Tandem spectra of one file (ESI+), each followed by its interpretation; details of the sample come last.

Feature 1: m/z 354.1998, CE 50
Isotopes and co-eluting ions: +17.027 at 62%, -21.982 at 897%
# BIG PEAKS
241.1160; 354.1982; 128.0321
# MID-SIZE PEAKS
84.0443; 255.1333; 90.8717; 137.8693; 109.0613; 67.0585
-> Best ion formula, uncertain: C15H29N3NaO5+. (p = 0.83). Eluted at 262 s.
Peaks:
354.1982 C15H29N3NaO5+ precursor
255.1333 C12H19N2O4+ (C3H10NNaO lost)
241.1160 C9H18N2NaO4+
128.0321 C3H7NNaO3+
84.0443 C4H6NO+

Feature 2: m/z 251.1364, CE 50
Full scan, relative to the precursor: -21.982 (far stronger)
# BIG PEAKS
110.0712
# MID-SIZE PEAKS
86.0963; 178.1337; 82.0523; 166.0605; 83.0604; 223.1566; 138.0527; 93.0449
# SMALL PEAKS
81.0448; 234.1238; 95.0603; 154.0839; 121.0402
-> Composition C11H20N2NaO3+; not identified further. Another ion of the same compound would help confirm this. Eluted at 262 s.

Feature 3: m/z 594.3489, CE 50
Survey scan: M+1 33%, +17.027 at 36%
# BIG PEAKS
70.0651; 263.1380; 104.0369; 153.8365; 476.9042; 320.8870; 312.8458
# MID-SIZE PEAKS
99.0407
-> Best ion formula, uncertain: C29H48N5O8+. A better scan would help confirm this. (p = 0.74). Eluted at 263 s.
Peaks:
263.1380 C14H19N2O3+
104.0369 C6H4N2+•
70.0651 C4H8N+

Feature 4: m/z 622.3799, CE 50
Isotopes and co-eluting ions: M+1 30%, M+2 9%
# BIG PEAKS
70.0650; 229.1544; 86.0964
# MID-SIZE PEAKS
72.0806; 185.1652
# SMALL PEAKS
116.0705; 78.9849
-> Small ions: 86.0964 C5H12N+, 72.0806 C4H10N+, 70.0650 C4H8N+. Possible markers: 86.0964 (leucine or isoleucine immonium), 70.0650 (proline immonium). Eluted at 262 s.

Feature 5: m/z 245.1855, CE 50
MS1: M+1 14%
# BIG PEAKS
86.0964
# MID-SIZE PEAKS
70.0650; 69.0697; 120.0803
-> Tentatively H-Leu-Ile-OH, CCC(C)C(NC(=O)C(N)CC(C)C)C(=O)O or a related isomer (C12H24N2O3, [M+H]+). Class: Carboxylic acids and derivatives. (p = 0.58). Eluted at 262 s.
Peaks:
120.0803 C8H10N+
86.0964 C5H12N+
70.0650 C4H8N+
69.0697 C5H9+

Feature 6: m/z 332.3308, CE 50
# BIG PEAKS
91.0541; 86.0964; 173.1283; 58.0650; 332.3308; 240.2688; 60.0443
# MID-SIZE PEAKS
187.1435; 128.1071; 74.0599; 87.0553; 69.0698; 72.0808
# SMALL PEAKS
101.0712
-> [M]+ of C23H42N; probably Benzyl-dimethyl-tetradecylammonium, CCCCCCCCCCCCCC[N+](C)(C)Cc1ccccc1 or a near isomer. Class: Benzene and substituted derivatives. (p = 0.79) The spectrum may be mixed. Eluted at 261 s.
Candidates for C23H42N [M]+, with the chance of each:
Benzyl-dimethyl-tetradecylammonium, CCCCCCCCCCCCCC[N+](C)(C)Cc1ccccc1 (0.79)
benzyl-dodecyl-diethylazanium, CCCCCCCCCCCC[N+](CC)(CC)Cc1ccccc1 (0.07)
something else (0.14)
Peaks:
332.3308 C23H42N+ precursor
240.2688 C16H34N+ (C7H8 lost)
91.0541 C7H7+
86.0964 C5H12N+
72.0808 C4H10N+
69.0698 C5H9+
58.0650 C3H8N+

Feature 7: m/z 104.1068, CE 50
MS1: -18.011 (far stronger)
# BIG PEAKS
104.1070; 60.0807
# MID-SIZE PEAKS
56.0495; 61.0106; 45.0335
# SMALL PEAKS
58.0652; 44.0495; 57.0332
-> Likely Choline, C[N+](C)(C)CCO (C5H14NO, [M]+). Class: Organonitrogen compounds. (p = 0.89). Eluted at 262 s.
Candidates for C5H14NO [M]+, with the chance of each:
Choline, C[N+](C)(C)CCO (0.89)
something else (0.11)
Peaks:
104.1070 C5H14NO+ precursor
60.0807 C3H10N+ protonated trimethylamine
58.0652 C3H8N+ dimethyliminium
56.0495 C3H6N+ (C2H8O lost)
45.0335 C2H5O+ (C3H9N lost)
44.0495 C2H6N+ (C3H8O lost)

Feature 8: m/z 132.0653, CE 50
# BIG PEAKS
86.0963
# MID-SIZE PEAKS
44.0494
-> Composition C5H10NO3+; not identified further. Some main peaks are unassigned, so the spectrum may be mixed. The spectrum may be mixed. Eluted at 262 s.

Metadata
Species: Escherichia coli
Acquired on: Thermo Orbitrap Exploris 240
Sample: strain: clinical isolate; dose: 4x MIC; time: 4 h; material: culture supernatant
Project: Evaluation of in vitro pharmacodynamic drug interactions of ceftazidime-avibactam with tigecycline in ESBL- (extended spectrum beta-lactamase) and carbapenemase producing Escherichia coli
